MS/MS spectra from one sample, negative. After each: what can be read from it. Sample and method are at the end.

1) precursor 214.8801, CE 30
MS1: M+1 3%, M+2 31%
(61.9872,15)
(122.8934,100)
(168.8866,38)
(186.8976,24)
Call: Likely inorganic or metal-containing ion. Estimated probability 0.80. tR 158 s.

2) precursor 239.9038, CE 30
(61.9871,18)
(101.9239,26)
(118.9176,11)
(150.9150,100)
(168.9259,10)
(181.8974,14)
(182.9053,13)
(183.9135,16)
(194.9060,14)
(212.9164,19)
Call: Likely inorganic or metal-containing ion. Estimated probability 0.80. tR 182 s.

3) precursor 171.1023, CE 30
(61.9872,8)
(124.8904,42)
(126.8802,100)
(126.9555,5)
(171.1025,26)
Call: Ion formula probably C9H15O3-. This spectrum alone may not be enough to confirm it. Some main peaks are unassigned, so the spectrum may be mixed. The spectrum may be mixed. tR 224 s.

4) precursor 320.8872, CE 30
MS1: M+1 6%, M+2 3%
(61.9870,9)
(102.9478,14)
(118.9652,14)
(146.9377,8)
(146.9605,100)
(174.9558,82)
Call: Likely inorganic or metal-containing ion. Estimated probability 0.80. tR 367 s.

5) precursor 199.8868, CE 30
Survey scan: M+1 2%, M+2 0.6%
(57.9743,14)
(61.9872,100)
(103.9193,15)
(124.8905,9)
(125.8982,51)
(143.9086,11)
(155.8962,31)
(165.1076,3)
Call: Likely inorganic or metal-containing ion. Estimated probability 0.80. tR 376 s.

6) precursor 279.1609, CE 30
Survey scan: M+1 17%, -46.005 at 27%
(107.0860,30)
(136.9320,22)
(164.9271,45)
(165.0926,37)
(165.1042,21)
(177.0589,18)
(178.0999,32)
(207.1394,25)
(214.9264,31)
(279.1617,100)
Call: Ion formula probably C16H23O4-. A better scan would help confirm this. tR 388 s.

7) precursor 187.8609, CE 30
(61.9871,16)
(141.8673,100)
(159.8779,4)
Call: Likely inorganic or metal-containing ion. Estimated probability 0.80. tR 399 s.

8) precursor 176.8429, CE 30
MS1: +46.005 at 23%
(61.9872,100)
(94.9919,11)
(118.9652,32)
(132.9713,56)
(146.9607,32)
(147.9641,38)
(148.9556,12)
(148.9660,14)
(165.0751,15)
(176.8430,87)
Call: Likely inorganic or metal-containing ion. Estimated probability 0.80. tR 436 s.

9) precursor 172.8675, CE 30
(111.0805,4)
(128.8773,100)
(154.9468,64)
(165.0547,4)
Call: Likely inorganic or metal-containing ion. A better scan would help confirm this. Estimated probability 0.78. The spectrum may be mixed. tR 455 s.

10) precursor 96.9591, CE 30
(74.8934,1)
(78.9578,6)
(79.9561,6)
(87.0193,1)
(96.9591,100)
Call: Likely inorganic or metal-containing ion. Estimated probability 0.65. tR 532 s.

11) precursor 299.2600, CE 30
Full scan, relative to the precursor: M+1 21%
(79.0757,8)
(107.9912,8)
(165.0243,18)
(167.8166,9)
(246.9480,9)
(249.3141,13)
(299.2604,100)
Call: Composition C18H35O3-; not identified further. A better scan would help confirm this. tR 539 s.

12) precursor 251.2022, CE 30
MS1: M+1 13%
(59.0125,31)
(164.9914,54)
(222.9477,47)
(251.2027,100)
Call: Ion formula probably C16H27O2-. tR 589 s.

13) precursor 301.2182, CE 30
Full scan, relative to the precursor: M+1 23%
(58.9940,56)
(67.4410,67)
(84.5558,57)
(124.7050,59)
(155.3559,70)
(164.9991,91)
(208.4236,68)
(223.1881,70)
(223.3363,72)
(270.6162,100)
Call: Composition C20H29O2-; not identified further. A better scan would help confirm this. Some main peaks are unassigned, so the spectrum may be mixed. tR 589 s.

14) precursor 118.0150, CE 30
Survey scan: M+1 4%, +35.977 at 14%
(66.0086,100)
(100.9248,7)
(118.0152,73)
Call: Composition C3H4NO4-; not identified further. A better scan would help confirm this. tR 730 s.

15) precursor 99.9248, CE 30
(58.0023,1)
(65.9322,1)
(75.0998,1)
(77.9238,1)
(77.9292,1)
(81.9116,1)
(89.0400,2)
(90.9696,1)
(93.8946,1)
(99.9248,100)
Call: Likely inorganic or metal-containing ion. Estimated probability 0.65. tR 819 s.

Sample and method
Instrument: Thermo Q Exactive Orbitrap
Preparation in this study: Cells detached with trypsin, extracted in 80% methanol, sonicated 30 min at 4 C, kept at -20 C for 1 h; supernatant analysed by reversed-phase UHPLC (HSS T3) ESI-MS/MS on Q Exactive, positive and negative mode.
Sample: method: negative mode, reversed phase; run type: pooled QC; chromatography: Reversed phase; Acquity UPLC HSS T3 (150 x 2.1mm,1.8um); material: Cultured cells
Title: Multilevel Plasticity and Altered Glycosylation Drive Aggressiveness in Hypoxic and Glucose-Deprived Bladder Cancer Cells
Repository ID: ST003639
